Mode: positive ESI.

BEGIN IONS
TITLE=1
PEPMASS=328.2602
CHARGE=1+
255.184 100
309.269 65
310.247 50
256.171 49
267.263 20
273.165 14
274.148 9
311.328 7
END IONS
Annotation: Ion formula C20H35NNaO+; adduct and structure open. This ion alone may not settle the call. Some main peaks are unassigned, so the spectrum may be mixed. Observed at 23.2 min.

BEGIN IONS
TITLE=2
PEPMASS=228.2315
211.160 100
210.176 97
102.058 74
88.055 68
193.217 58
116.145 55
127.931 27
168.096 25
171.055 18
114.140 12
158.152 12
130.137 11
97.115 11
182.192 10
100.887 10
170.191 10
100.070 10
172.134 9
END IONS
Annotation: Tentative composition C14H30NO+. A better scan would help confirm this. Some main peaks are unassigned, so the spectrum may be mixed. Observed at 23.2 min.

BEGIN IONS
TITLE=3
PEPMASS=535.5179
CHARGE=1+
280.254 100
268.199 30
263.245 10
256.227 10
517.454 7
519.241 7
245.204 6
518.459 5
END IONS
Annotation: Tentative composition C34H67N2O2+. This ion alone may not settle the call. Some main peaks are unassigned, so the spectrum may be mixed. Observed at 23.4 min.

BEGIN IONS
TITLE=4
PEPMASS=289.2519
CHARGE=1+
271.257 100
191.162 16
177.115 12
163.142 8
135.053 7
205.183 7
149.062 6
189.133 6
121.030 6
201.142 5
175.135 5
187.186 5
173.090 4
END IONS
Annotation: Tentative composition C20H33O+. A better scan would help confirm this. Some main peaks are unassigned, so the spectrum may be mixed. Observed at 23.5 min.

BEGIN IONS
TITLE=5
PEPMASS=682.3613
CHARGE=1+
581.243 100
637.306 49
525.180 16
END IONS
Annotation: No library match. Formula candidates: C31H56NO15+ (score 0.38, explains 100%). Neutral losses: C2H7N to 637.306. Observed at 23.5 min.

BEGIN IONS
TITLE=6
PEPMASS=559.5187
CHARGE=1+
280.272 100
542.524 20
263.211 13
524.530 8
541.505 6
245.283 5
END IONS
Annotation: Ion formula C36H67N2O2+; adduct and structure open. A better scan would help confirm this. Some main peaks are unassigned, so the spectrum may be mixed. Observed at 23.5 min.

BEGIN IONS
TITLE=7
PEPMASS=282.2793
282.280 100 C18H36NO+ (precursor)
247.244 14
265.254 9
246.230 8
264.241 8
114.091 7 C6H12NO+
97.101 7 C7H13+
135.117 6 C10H15+
128.107 6 C7H14NO+
95.085 6 C7H11+
109.101 5 C8H13+
111.117 5 C8H15+
149.133 5 C11H17+
142.123 5 C8H16NO+
100.076 4 C5H10NO+
163.148 3
123.117 3 C9H15+
156.138 3 C9H18NO+
END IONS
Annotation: Ion formula C18H36NO+; adduct and structure open. Class: Fatty Acyls. Observed at 23.5 min.

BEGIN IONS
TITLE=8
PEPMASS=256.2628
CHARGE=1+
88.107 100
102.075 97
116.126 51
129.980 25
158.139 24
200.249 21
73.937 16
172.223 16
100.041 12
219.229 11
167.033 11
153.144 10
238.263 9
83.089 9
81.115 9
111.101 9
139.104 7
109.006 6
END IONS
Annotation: Tentative composition C16H34NO+. Some main peaks are unassigned, so the spectrum may be mixed. Observed at 23.6 min.

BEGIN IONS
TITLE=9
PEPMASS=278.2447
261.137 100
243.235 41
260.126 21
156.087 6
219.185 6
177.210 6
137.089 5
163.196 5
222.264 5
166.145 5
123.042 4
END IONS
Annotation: Tentative composition C16H33NNaO+. This ion alone may not settle the call. Some main peaks are unassigned, so the spectrum may be mixed. Observed at 23.6 min.

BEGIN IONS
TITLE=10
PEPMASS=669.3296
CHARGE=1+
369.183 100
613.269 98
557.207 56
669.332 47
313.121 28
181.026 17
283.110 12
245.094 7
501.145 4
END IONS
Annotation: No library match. Formula candidates: C41H46N2NaO5+ (score 0.14, explains 100%). Neutral losses: C4H8 to 613.269. Observed at 23.6 min.

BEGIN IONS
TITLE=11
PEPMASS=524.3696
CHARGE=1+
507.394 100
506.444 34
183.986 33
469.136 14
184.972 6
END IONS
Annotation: Ion formula C26H55NO7P+; adduct and structure open. Some main peaks are unassigned, so the spectrum may be mixed. Observed at 23.7 min.

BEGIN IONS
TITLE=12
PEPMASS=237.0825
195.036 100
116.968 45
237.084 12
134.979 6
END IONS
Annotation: Probably not a sample metabolite as such: calcium adduct ion, CaC8H21O3S+. Observed at 23.7 min.

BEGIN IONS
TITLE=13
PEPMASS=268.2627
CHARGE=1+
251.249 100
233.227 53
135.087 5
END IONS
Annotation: Tentative composition C17H34NO+. Some main peaks are unassigned, so the spectrum may be mixed. Observed at 23.9 min.

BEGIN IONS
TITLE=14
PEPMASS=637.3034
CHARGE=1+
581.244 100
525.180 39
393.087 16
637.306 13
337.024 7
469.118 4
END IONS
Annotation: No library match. Formula candidates: C27H50NaO15+ (score 0.49, explains 100%). Neutral losses: C4H8 to 581.244. Observed at 23.9 min.

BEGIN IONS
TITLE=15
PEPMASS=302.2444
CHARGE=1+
284.234 100 C18H31NNa+ (H2O lost)
285.256 16
267.213 9
END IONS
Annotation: Tentatively the lipid FA 18:2 amide (C18H33NO, [M+Na]+). This ion alone may not settle the call. Observed at 23.9 min.

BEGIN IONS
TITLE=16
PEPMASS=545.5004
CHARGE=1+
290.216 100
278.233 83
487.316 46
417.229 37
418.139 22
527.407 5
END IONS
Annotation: Ion formula C33H66N2NaO2+; adduct and structure open. This ion alone may not settle the call. Some main peaks are unassigned, so the spectrum may be mixed. Observed at 23.9 min.

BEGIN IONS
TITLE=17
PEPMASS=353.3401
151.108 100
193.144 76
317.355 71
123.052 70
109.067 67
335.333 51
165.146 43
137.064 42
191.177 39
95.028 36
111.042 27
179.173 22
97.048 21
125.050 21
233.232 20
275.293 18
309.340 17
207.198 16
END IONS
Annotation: Ion formula C23H45O2+; adduct and structure open. A better scan would help confirm this. Some main peaks are unassigned, so the spectrum may be mixed. Observed at 24.0 min.

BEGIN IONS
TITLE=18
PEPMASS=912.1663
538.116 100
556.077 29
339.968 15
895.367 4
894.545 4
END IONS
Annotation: [M+H]+ of C27H44N7O20P3S; probably 3-Hydroxy-3-methylglutaryl-CoA, CC(O)(CC(=O)O)CC(=O)SCCNC(=O)CCNC(=O)C(O)C(C)(C)COP(=O)(O)OP(=O)(O)OCC1OC(n2cnc3c(N)ncnc32)C(O)C1OP(=O)(O)O or a near isomer. A better scan would help confirm this. Observed at 24.1 min.
Structure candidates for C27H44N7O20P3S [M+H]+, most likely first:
3-Hydroxy-3-methylglutaryl-CoA, CC(O)(CC(=O)O)CC(=O)SCCNC(=O)CCNC(=O)C(O)C(C)(C)COP(=O)(O)OP(=O)(O)OCC1OC(n2cnc3c(N)ncnc32)C(O)C1OP(=O)(O)O: 40%
3-Hydroxyadipyl-CoA, CC(C)(COP(=O)(O)OP(=O)(O)OCC1OC(n2cnc3c(N)ncnc32)C(O)C1OP(=O)(O)O)C(O)C(=O)NCCC(=O)NCCSC(=O)CC(O)CCC(=O)O: 7%
2-hydroxyadipoyl-CoA, CC(C)(COP(=O)(O)OP(=O)(O)OCC1OC(n2cnc3c(N)ncnc32)C(O)C1OP(=O)(O)O)C(O)C(=O)NCCC(=O)NCCSC(=O)C(O)CCCC(=O)O: 3%
CC(O)(CCC(=O)SCCNC(=O)CCNC(=O)C(O)C(C)(C)COP(=O)(O)OP(=O)(O)OCC1OC(n2cnc3c(N)ncnc32)C(O)C1OP(=O)(O)O)C(=O)O: 3%
none of these: 47%

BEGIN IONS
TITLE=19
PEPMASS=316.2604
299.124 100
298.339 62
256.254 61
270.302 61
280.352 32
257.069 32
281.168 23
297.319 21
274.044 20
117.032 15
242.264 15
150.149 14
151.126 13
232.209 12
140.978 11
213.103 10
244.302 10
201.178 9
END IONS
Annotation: Ion formula C19H35NNaO+; adduct and structure open. This ion alone may not settle the call. Some main peaks are unassigned, so the spectrum may be mixed. Observed at 24.1 min.

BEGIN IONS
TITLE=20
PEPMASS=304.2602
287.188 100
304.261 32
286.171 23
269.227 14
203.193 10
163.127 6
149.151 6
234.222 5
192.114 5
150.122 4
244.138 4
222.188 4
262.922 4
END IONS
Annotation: Tentative composition C18H35NNaO+. This ion alone may not settle the call. Some main peaks are unassigned, so the spectrum may be mixed. Observed at 24.2 min.

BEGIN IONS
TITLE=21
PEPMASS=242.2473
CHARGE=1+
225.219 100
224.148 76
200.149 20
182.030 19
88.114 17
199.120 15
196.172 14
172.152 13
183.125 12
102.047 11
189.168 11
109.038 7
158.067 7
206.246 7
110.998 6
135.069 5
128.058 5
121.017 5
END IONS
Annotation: Tentative composition C15H32NO+. Some main peaks are unassigned, so the spectrum may be mixed. Observed at 24.2 min.

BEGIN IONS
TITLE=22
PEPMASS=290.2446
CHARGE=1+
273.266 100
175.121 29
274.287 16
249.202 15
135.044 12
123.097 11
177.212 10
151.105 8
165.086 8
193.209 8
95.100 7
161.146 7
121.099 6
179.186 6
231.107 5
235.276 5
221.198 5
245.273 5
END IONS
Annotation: Tentative composition C17H33NNaO+. This ion alone may not settle the call. Some main peaks are unassigned, so the spectrum may be mixed. Observed at 24.3 min.

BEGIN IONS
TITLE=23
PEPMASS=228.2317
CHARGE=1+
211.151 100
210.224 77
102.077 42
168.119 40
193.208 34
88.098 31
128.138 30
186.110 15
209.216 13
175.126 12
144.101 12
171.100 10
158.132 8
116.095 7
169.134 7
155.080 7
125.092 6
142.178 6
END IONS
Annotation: Tentative composition C14H30NO+. Some main peaks are unassigned, so the spectrum may be mixed. Observed at 24.3 min.

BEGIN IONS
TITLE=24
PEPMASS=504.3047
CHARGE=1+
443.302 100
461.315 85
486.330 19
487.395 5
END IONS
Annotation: Ion formula C23H48NNaO7P+; adduct and structure open. A better scan would help confirm this. Some main peaks are unassigned, so the spectrum may be mixed. Observed at 24.3 min.

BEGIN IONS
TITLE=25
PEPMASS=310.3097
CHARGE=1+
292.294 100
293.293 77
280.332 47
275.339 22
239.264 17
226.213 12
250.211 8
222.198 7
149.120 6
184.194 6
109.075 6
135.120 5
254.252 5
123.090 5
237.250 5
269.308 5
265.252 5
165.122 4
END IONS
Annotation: Tentative composition C20H40NO+. A better scan would help confirm this. Some main peaks are unassigned, so the spectrum may be mixed. Observed at 24.4 min.

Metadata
Organism: Homo sapiens
MS platform: LTQ Orbitrap Velos
Preparation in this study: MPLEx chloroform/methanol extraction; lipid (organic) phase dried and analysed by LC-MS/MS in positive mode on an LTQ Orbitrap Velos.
Treatment: MERS-CoV expressing RFP infection
Time: 3 hours
Method: lipidomics, positive mode
Material: Calu-3 2B4 cells
Dataset: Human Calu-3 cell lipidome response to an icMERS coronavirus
